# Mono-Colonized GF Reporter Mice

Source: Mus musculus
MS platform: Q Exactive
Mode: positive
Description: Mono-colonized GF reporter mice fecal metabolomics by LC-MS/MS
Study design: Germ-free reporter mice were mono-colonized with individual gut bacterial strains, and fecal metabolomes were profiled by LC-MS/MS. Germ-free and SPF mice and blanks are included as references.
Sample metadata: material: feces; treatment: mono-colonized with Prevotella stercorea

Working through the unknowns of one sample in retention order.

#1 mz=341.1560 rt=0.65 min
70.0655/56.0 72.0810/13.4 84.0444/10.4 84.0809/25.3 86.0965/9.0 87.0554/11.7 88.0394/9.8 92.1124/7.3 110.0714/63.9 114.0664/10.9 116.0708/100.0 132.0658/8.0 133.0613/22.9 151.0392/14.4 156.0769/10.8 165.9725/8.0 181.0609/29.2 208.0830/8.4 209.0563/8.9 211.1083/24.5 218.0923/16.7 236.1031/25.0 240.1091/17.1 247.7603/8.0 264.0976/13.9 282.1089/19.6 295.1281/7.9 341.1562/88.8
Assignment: Fragments with one fitting formula: 156.0769 C6H10N3O2+, 132.0658 C5H10NO3+, 116.0708 C5H10NO2+, 114.0664 C4H8N3O+, 110.0714 C5H8N3+, 88.0394 C3H6NO2+, 87.0554 C3H7N2O+, 86.0965 C5H12N+, 84.0809 C5H10N+, 84.0444 C4H6NO+, 72.0810 C4H10N+, 70.0655 C4H8N+. Often a marker: 110.0714 (histidine immonium), 84.0809 (lysine or pipecolate immonium), 70.0655 (proline immonium); isomers are possible.

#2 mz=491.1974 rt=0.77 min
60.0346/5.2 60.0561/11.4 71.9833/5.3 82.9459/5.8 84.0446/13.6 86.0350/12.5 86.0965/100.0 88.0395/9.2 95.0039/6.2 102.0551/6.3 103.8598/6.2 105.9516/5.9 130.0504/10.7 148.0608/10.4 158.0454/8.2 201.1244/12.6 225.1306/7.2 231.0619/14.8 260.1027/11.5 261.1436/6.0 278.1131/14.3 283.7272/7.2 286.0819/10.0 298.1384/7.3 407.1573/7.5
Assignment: Likely formula C19H30N4O11 ([M+H]+, ion C19H31N4O11+).
Structure candidates for C19H30N4O11 [M+H]+, most likely first: CC(C)CC(NC(=O)C(CC(=O)O)NC(=O)C(N)CC(=O)O)C(=O)NC(CCC(=O)O)C(=O)O (in silico), p=14%; none of these, p=86%
Fragment ions: 278.1131 C13H16N3O4+; 261.1436 C11H21N2O5+; 260.1027 C13H14N3O3+; 231.0619 C8H11N2O6+; 201.1244 C9H17N2O3+; 158.0454 C6H8NO4+; 148.0608 C5H10NO4+; 130.0504 C5H8NO3+; 102.0551 C4H8NO2+; 88.0395 C3H6NO2+; 86.0965 C5H12N+; 84.0446 C4H6NO+

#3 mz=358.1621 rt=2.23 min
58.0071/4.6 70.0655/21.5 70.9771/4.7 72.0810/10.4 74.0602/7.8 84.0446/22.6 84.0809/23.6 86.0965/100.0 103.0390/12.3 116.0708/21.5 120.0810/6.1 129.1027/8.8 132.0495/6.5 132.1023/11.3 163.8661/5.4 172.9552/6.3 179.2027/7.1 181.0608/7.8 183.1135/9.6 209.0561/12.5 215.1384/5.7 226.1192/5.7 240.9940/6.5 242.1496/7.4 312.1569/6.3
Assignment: Likely formula C15H23N3O7 ([M+H]+, ion C15H24N3O7+).
Fragment ions: 312.1569 C14H22N3O5+ loss of CH2O2; 242.1496 C11H20N3O3+; 226.1192 C10H16N3O3+; 215.1384 C10H19N2O3+; 209.0561 C9H9N2O4+; 183.1135 C9H15N2O2+; 181.0608 C8H9N2O3+; 132.1023 C6H14NO2+; 129.1027 C6H13N2O+; 120.0810 C8H10N+; 116.0708 C5H10NO2+; 103.0390 C4H7O3+; 86.0965 C5H12N+; 84.0809 C5H10N+; 84.0446 C4H6NO+; 74.0602 C3H8NO+; 72.0810 C4H10N+; 70.0655 C4H8N+

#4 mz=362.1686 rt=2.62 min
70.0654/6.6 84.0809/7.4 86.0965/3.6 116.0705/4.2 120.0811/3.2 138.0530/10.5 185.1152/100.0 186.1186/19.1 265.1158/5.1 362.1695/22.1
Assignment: [M+Na]+ of C16H25N3O5; a weak lead is CCC(C)C(NC(=O)C1CCC(=O)N1)C(=O)N1CCCC1C(=O)O or something close to it. Another ion of the same compound would help confirm this.
Fragment ions: 362.1695 precursor; 265.1158 C11H18N2NaO4+ loss of C5H7NO; 185.1152 C8H18NaO3+; 138.0530 C5H9NNaO2+; 116.0705 C5H10NO2+; 84.0809 C5H10N+; 70.0654 C4H8N+

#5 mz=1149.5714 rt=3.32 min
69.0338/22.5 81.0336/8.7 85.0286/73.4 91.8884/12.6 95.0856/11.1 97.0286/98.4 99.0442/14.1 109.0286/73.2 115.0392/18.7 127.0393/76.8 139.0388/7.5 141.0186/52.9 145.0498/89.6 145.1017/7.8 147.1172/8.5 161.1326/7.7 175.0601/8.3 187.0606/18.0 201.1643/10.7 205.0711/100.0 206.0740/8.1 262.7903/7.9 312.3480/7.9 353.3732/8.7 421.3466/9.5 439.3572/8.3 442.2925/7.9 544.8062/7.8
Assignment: [M+H]+ of C55H88O25; a weak lead is CC(=O)OC1CC(C)(C)CC2C3=CCC4C5(C)CCC(OC6OC(C(=O)O)C(O)C(OC7OCC(O)C(O)C7OC7OC(CO)C(O)C(O)C7O)C6OC6OC(CO)C(O)C(O)C6O)C(C)(C)C5CCC4(C)C3(C)CC(O)C12CO or something close to it.
Fragment ions: 439.3572 C30H47O2+; 421.3466 C30H45O+; 205.0711 C8H13O6+; 201.1643 C15H21+; 187.0606 C8H11O5+; 175.0601 C7H11O5+; 161.1326 C12H17+; 147.1172 C11H15+; 145.1017 C11H13+; 145.0498 C6H9O4+; 141.0186 C6H5O4+; 139.0388 C7H7O3+; 127.0393 C6H7O3+; 115.0392 C5H7O3+; 109.0286 C6H5O2+; 99.0442 C5H7O2+; 97.0286 C5H5O2+; 95.0856 C7H11+; 85.0286 C4H5O2+; 81.0336 C5H5O+; 69.0338 C4H5O+

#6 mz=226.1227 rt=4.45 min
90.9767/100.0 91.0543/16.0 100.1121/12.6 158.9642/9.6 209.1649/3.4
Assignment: Tentative composition C15H16NO+. Some main peaks are unassigned, so the spectrum may be mixed.

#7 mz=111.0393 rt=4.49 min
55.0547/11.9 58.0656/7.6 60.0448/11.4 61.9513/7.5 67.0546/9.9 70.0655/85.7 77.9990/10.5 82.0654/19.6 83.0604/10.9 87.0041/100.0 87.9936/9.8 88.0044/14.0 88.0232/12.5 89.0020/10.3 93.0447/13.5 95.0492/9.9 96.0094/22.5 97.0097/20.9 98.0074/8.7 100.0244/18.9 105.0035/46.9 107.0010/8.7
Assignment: Fragments with one fitting formula: 60.0448 C2H6NO+.

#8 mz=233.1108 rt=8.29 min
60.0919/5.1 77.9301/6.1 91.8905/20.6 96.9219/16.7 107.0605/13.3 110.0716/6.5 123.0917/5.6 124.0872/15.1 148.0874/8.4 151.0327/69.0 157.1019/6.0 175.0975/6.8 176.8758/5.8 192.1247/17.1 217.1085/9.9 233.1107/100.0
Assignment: Fragments with one fitting formula: 157.1019 C12H13+, 124.0872 C6H10N3+, 123.0917 C7H11N2+, 107.0605 C6H7N2+. Formula candidates: C13H17N2S+ (score 0.18, explains 32%).

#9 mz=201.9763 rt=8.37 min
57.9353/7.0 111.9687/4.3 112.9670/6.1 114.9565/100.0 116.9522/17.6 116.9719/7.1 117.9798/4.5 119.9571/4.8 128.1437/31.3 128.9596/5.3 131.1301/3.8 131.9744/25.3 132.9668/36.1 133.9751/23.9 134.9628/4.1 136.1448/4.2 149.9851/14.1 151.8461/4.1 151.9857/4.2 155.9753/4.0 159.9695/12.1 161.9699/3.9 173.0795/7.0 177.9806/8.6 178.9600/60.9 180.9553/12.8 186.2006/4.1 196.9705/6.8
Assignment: Reads as inorganic or metal-containing ion.

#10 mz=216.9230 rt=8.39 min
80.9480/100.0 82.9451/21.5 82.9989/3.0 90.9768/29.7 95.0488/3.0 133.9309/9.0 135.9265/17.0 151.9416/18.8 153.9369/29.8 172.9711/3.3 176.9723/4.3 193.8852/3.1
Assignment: Probably not a sample metabolite as such: salt cluster ion, C2O2ClF3Na3+.
